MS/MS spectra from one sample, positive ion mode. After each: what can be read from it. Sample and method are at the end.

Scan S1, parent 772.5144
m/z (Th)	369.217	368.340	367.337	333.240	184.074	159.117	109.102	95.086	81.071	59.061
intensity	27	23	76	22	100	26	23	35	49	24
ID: Fragments with one fitting formula: 109.102 C8H13+, 95.086 C7H11+, 81.071 C6H9+, 59.061 C2H7N2+. Observed at 15.6 min.

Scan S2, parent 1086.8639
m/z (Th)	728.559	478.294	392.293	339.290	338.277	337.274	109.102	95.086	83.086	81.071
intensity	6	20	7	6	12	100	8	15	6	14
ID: Fragments with one fitting formula: 109.102 C8H13+, 95.086 C7H11+, 83.086 C6H11+, 81.071 C6H9+. Observed at 15.6 min.

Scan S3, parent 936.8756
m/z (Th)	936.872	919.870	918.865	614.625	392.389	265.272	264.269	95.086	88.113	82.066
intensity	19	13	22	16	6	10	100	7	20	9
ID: Fragments with one fitting formula: 95.086 C7H11+, 88.113 C5H14N+, 82.066 C5H8N+. Observed at 16.7 min.

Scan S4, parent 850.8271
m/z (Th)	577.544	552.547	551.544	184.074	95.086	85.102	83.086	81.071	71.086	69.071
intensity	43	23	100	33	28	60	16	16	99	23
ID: Fragments with one fitting formula: 95.086 C7H11+, 85.102 C6H13+, 83.086 C6H11+, 81.071 C6H9+, 71.086 C5H11+, 69.071 C5H9+. Observed at 17.4 min.

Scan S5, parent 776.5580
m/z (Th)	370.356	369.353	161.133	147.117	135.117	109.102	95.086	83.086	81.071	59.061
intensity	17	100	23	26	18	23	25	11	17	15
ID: Fragments with one fitting formula: 161.133 C12H17+, 147.117 C11H15+, 135.117 C10H15+, 109.102 C8H13+, 95.086 C7H11+, 83.086 C6H11+, 81.071 C6H9+, 59.061 C2H7N2+. Observed at 16.3 min.

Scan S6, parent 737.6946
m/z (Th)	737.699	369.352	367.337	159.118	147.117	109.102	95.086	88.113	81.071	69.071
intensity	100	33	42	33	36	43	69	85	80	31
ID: Tentative formulas, best first: C49H89N2O2+ (score 0.25, explains 100%). Fragments with one fitting formula: 159.118 C12H15+, 109.102 C8H13+, 95.086 C7H11+, 88.113 C5H14N+, 81.071 C6H9+, 69.071 C5H9+. Observed at 17.0 min.

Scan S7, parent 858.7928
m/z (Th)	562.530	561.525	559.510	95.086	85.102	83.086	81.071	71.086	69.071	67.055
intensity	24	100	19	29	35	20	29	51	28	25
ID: Best ion formula, uncertain: C55H104NO5+. Observed at 16.7 min.
Assigned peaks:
  561.525 C37H69O3+
  559.510 C37H67O3+
  95.086 C7H11+
  85.102 C6H13+
  83.086 C6H11+
  81.071 C6H9+
  71.086 C5H11+
  69.071 C5H9+
  67.055 C5H7+

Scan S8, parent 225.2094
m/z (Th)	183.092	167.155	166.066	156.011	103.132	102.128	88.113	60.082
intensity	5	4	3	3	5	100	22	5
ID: Fragments with one fitting formula: 102.128 C6H16N+, 88.113 C5H14N+. Observed at 18.2 min.

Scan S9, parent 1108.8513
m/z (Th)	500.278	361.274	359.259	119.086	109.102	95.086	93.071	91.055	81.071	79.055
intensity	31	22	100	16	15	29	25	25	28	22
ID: Fragments with one fitting formula: 119.086 C9H11+, 109.102 C8H13+, 95.086 C7H11+, 93.071 C7H9+, 91.055 C7H7+, 81.071 C6H9+, 79.055 C6H7+. Possible markers: 91.055 (benzyl or tropylium). Observed at 15.3 min.

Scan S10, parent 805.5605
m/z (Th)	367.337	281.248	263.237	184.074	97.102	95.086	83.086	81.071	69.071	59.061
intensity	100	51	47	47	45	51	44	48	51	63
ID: Fragments with one fitting formula: 97.102 C7H13+, 95.086 C7H11+, 83.086 C6H11+, 81.071 C6H9+, 69.071 C5H9+, 59.061 C2H7N2+. Observed at 15.5 min.

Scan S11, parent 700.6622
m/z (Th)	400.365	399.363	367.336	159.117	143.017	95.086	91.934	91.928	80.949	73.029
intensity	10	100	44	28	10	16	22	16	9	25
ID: C46H86NO3+; most likely C46H82O3 as [M+NH4]+. No structure assigned. Class: Steroids and steroid derivatives. Confidence 0.90. Observed at 17.5 min.
Assigned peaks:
  399.363 C28H47O+
  367.336 C27H43+
  159.117 C12H15+
  95.086 C7H11+
  73.029 C3H5O2+

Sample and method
Organism: Homo sapiens
MS platform: Q-Exactive
Preparation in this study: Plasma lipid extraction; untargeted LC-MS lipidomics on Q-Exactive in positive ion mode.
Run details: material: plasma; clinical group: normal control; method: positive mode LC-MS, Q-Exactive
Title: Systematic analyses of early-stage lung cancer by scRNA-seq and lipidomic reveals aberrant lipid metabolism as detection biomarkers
